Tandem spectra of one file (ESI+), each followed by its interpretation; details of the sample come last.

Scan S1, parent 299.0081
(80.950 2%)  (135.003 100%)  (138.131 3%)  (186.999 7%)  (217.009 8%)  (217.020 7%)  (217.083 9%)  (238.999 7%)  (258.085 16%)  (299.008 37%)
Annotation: Candidate ion formulas, none certain: C7H12N2O7PS+ (61% of fragment height). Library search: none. Observed at 0.4 min.

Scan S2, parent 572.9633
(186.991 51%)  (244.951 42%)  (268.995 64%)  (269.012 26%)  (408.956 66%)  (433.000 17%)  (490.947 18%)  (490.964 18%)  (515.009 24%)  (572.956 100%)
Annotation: Reads as salt cluster ion (C12H18O12ClNa8+). Estimated probability 0.82. Observed at 0.4 min.

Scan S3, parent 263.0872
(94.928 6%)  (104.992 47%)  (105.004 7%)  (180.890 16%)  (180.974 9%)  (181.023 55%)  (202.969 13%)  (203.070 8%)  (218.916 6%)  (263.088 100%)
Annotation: Candidate ion formulas, none certain: C9H15N2O7+ (28% of fragment height). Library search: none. Observed at 0.4 min.

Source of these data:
Species: Homo sapiens
Sample: material: plasma; clinical group: control
Title: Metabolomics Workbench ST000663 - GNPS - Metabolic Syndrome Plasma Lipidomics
